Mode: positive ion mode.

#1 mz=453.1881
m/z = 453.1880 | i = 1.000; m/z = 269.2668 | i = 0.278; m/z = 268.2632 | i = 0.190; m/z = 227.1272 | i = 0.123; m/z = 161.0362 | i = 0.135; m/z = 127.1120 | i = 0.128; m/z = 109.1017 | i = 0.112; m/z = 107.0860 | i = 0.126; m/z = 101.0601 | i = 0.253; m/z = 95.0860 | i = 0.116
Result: Fragments with one fitting formula: 127.1120 C8H15O+, 109.1017 C8H13+, 107.0860 C8H11+, 101.0601 C5H9O2+, 95.0860 C7H11+. No confident formula. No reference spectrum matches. Eluted at 289 s.

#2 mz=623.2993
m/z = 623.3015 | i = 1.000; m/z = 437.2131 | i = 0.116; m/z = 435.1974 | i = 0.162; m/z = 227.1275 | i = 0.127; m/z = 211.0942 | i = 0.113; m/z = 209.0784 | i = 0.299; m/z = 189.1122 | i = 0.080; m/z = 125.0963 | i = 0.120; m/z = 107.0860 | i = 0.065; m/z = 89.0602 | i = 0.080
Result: Tentative composition C30H48NaO12+. Eluted at 289 s.
Assigned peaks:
- 623.3015: C30H48NaO12+ (precursor)
- 437.2131: C21H34NaO8+
- 435.1974: C21H32NaO8+
- 227.1275: C12H19O4+
- 211.0942: C9H16NaO4+
- 209.0784: C9H14NaO4+
- 189.1122: C9H17O4+
- 107.0860: C8H11+
- 89.0602: C4H9O2+

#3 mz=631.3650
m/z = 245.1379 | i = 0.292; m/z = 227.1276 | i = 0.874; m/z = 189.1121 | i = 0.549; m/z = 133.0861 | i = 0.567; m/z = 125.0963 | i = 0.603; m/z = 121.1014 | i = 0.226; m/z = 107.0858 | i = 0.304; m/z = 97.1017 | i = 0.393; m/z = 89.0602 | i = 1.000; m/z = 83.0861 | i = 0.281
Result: Fragments with one fitting formula: 121.1014 C9H13+, 107.0858 C8H11+, 97.1017 C7H13+, 89.0602 C4H9O2+, 83.0861 C6H11+. No confident formula. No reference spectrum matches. Eluted at 289 s.

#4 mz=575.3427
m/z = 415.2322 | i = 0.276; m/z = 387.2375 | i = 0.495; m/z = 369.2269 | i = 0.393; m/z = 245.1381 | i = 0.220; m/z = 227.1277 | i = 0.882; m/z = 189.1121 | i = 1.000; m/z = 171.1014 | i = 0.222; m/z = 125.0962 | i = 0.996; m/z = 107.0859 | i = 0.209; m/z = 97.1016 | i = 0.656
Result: Tentative composition C29H51O11+. Eluted at 290 s.
Assigned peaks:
- 415.2322: C21H35O8+
- 387.2375: C20H35O7+
- 369.2269: C20H33O6+
- 245.1381: C12H21O5+
- 227.1277: C12H19O4+
- 189.1121: C9H17O4+
- 171.1014: C9H15O3+
- 107.0859: C8H11+
- 97.1016: C7H13+

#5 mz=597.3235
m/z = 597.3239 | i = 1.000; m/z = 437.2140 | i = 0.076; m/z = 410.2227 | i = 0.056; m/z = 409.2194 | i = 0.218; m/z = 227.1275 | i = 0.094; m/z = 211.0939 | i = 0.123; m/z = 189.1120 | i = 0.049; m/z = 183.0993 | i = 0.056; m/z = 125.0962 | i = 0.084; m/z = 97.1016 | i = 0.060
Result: Tentative composition C29H50NaO11+. Eluted at 290 s.
Assigned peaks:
- 597.3239: C29H50NaO11+ (precursor)
- 437.2140: C21H34NaO8+
- 409.2194: C20H34NaO7+
- 227.1275: C12H19O4+
- 211.0939: C9H16NaO4+
- 189.1120: C9H17O4+
- 183.0993: C8H16NaO3+
- 97.1016: C7H13+

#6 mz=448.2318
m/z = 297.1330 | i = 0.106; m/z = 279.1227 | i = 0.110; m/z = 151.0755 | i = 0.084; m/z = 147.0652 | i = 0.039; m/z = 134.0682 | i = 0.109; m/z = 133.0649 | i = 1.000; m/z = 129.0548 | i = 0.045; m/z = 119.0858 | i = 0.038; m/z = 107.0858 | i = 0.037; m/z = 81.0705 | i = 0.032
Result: Likely formula C24H30O7 ([M+NH4]+, ion C24H34NO7+). Likely class: Benzene and substituted derivatives. Eluted at 290 s.
Assigned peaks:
- 297.1330: C15H21O6+
- 279.1227: C15H19O5+
- 151.0755: C9H11O2+
- 133.0649: C9H9O+
- 129.0548: C6H9O3+

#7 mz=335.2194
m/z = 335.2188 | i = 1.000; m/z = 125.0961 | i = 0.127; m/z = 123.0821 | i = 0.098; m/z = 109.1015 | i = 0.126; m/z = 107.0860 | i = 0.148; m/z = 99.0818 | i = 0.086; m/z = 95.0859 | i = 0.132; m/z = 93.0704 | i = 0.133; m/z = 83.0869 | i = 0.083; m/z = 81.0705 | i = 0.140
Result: Composition C18H32NaO4+; not identified further. This scan alone may not settle the call. Eluted at 291 s.

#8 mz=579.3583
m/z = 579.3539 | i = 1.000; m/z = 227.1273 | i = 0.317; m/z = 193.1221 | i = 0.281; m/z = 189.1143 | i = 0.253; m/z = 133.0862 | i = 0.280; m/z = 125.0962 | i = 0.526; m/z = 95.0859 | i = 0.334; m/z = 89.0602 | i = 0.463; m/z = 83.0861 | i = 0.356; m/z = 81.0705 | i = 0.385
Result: Fragments with one fitting formula: 95.0859 C7H11+, 89.0602 C4H9O2+, 83.0861 C6H11+, 81.0705 C6H9+. No confident formula. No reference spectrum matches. Eluted at 291 s.

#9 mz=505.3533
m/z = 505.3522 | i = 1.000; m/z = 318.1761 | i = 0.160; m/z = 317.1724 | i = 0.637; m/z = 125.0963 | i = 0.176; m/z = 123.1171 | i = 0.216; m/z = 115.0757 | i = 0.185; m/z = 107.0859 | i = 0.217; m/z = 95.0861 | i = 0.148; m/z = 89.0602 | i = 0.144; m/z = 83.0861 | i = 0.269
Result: Tentative composition C30H49O6+. This scan alone may not settle the call. Eluted at 291 s.
Assigned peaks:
- 505.3522: C30H49O6+ (precursor)
- 123.1171: C9H15+
- 115.0757: C6H11O2+
- 107.0859: C8H11+
- 95.0861: C7H11+
- 83.0861: C6H11+

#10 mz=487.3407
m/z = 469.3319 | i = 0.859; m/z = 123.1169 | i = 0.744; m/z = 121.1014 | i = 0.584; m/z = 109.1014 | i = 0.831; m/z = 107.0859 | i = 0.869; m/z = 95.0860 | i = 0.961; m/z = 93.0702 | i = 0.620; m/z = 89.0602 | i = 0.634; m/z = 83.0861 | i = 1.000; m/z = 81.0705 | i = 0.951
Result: Tentative composition C30H47O5+. This scan alone may not settle the call. Eluted at 292 s.
Assigned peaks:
- 469.3319: C30H45O4+ loss of H2O
- 123.1169: C9H15+
- 121.1014: C9H13+
- 109.1014: C8H13+
- 107.0859: C8H11+
- 95.0860: C7H11+
- 93.0702: C7H9+
- 83.0861: C6H11+
- 81.0705: C6H9+

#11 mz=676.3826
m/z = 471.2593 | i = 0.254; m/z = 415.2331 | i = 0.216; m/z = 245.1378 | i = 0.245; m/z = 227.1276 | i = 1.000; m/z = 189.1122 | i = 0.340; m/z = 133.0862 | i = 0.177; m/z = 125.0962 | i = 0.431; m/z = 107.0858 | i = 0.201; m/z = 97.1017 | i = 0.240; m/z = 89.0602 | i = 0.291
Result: Fragments with one fitting formula: 107.0858 C8H11+, 97.1017 C7H13+, 89.0602 C4H9O2+. Ranked ion formulas (unconfirmed): C32H58N3O10S+ (100% of fragment height). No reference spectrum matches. Eluted at 292 s.

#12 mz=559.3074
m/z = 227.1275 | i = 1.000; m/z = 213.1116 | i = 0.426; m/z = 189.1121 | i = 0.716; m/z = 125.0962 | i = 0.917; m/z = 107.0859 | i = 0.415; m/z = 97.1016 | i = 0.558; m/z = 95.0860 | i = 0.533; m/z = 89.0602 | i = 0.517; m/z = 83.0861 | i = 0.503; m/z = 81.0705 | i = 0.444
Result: Ranked ion formulas (unconfirmed): C23H47N2O13+ (92% of fragment height); C26H48NaO11+ (92% of fragment height). The first would be C23H46N2O13 as [M+H]+. Assuming C23H47N2O13+: main product ions: 227.1275 C12H19O4+, 213.1116 C11H17O4+, 189.1121 C9H17O4+, 107.0859 C8H11+, 97.1016 C7H13+, 95.0860 C7H11+, 89.0602 C4H9O2+, 83.0861 C6H11+, 81.0705 C6H9+. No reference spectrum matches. Eluted at 292 s.

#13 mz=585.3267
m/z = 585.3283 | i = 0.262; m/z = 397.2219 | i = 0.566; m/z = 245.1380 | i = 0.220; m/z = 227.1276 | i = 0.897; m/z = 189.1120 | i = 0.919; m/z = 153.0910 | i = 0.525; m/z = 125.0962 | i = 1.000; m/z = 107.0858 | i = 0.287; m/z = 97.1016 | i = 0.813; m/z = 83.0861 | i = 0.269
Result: Tentative composition C30H49O11+. Eluted at 292 s.
Assigned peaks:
- 585.3283: C30H49O11+ (precursor)
- 397.2219: C21H33O7+
- 245.1380: C12H21O5+
- 227.1276: C12H19O4+
- 189.1120: C9H17O4+
- 153.0910: C9H13O2+
- 107.0858: C8H11+
- 97.1016: C7H13+
- 83.0861: C6H11+

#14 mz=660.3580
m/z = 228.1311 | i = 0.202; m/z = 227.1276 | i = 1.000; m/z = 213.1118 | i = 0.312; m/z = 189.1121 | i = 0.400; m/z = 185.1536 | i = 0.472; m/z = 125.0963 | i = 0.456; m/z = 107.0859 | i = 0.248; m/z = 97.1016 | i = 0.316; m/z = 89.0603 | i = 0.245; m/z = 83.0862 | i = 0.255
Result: Tentative composition C32H54NO13+. The call may need more than this one scan. Eluted at 293 s.
Assigned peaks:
- 227.1276: C12H19O4+
- 213.1118: C11H17O4+
- 189.1121: C9H17O4+
- 185.1536: C11H21O2+
- 107.0859: C8H11+
- 97.1016: C7H13+
- 89.0603: C4H9O2+
- 83.0862: C6H11+

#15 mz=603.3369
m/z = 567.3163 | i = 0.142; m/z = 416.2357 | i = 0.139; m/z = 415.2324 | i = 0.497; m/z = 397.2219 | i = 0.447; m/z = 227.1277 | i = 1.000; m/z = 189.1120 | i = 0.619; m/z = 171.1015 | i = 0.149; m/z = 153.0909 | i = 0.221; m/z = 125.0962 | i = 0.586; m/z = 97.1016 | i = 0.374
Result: Tentative composition C30H51O12+. Eluted at 293 s.
Assigned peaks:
- 567.3163: C30H47O10+ loss of 2 H2O
- 415.2324: C21H35O8+
- 397.2219: C21H33O7+
- 227.1277: C12H19O4+
- 189.1120: C9H17O4+
- 171.1015: C9H15O3+
- 153.0909: C9H13O2+
- 97.1016: C7H13+

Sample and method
Listed for the study as a whole: Homo sapiens, environmental samples
MS platform: Orbitrap (Q-Exactive)
Study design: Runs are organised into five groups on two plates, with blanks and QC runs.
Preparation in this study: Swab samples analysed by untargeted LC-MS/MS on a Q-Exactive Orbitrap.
This injection: material: swab
MassIVE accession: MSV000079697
